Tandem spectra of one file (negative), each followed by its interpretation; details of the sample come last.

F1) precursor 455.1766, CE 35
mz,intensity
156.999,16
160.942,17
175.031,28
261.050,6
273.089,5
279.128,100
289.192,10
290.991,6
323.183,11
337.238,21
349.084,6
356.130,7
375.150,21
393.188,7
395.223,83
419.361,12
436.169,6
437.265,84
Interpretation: Ion formula probably C18H31O13-. This scan alone may not settle the call. Some main peaks are unassigned, so the spectrum may be mixed. Elutes at 29.9 min.

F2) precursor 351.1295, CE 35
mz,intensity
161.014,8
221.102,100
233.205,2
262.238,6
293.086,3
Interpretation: Ion formula probably C14H23O10-. Elutes at 30.0 min.

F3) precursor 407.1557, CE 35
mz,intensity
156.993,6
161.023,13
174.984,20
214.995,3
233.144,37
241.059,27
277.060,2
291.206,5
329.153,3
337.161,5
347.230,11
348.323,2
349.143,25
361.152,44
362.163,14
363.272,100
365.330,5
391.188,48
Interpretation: Ion formula probably C17H27O11-. Some main peaks are unassigned, so the spectrum may be mixed. Elutes at 30.0 min.

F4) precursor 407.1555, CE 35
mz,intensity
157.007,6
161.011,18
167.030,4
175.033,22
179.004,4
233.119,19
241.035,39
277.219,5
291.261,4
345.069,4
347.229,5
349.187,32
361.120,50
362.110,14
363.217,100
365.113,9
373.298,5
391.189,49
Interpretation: Ion formula probably C17H27O11-. This scan alone may not settle the call. Some main peaks are unassigned, so the spectrum may be mixed. Elutes at 30.0 min.

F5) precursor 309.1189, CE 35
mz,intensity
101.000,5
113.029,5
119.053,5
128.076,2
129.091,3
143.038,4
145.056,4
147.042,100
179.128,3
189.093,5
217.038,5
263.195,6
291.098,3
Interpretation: Ranked ion formulas (unconfirmed): C13H17N4O5-, score 0.08. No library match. Elutes at 30.1 min.

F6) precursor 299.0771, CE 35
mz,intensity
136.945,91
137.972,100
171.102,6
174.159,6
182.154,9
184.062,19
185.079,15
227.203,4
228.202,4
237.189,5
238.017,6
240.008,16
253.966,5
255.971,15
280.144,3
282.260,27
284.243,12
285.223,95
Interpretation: Ion formula probably C13H15O8-. This scan alone may not settle the call. Some main peaks are unassigned, so the spectrum may be mixed. Elutes at 30.1 min.

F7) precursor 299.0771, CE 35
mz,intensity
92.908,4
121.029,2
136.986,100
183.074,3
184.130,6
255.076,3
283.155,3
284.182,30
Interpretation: Ion formula probably C13H15O8-. This scan alone may not settle the call. Some main peaks are unassigned, so the spectrum may be mixed. Elutes at 30.1 min.

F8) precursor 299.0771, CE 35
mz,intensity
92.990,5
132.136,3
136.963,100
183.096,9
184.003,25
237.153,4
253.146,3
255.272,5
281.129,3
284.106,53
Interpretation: Ion formula probably C13H15O8-. This scan alone may not settle the call. Some main peaks are unassigned, so the spectrum may be mixed. Elutes at 30.2 min.

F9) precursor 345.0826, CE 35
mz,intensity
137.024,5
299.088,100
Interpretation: Ion formula probably C14H17O10-. Another ion of the same compound would help confirm this. Some main peaks are unassigned, so the spectrum may be mixed. Elutes at 30.2 min.

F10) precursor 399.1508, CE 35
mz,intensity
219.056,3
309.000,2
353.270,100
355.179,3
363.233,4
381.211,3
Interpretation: Composition C15H27O12-; not identified further. This scan alone may not settle the call. Some main peaks are unassigned, so the spectrum may be mixed. Elutes at 30.2 min.

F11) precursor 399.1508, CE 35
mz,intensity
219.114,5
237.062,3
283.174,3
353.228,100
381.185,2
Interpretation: Composition C15H27O12-; not identified further. This scan alone may not settle the call. Some main peaks are unassigned, so the spectrum may be mixed. Elutes at 30.2 min.

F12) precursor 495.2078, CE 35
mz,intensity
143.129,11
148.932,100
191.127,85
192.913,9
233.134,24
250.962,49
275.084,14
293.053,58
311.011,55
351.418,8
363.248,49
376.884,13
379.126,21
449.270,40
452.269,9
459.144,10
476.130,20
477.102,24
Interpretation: Ion formula probably C21H35O13-. Another ion of the same compound would help confirm this. Some main peaks are unassigned, so the spectrum may be mixed. Elutes at 30.3 min.

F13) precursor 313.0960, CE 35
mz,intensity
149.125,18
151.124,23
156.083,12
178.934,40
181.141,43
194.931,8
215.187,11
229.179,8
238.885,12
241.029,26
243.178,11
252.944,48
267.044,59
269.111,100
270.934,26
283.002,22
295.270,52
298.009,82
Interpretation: No confident formula. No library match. Elutes at 30.3 min.

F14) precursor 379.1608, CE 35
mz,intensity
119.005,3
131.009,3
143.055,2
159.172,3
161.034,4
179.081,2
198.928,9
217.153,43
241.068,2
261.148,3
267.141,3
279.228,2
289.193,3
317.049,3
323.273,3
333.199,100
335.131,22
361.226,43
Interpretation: Composition C16H27O10-; not identified further. This scan alone may not settle the call. Some main peaks are unassigned, so the spectrum may be mixed. Elutes at 30.3 min.

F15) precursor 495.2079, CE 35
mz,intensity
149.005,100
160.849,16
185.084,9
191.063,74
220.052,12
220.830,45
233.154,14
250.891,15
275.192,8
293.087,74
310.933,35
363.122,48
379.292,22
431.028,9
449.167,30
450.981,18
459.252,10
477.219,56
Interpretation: Ion formula probably C21H35O13-. Another ion of the same compound would help confirm this. Some main peaks are unassigned, so the spectrum may be mixed. Elutes at 30.3 min.

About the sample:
Listed for the study as a whole: Petroselinum crispum, blank sample
MS platform: LTQ-FT (Thermo Fisher Scientific)
Sample metadata: treatment: greenhouse grown; tissue: shoot; cultivar: Paramount; organism: Petroselinum crispum
Dataset: LC-MS analysis of parsley
Repository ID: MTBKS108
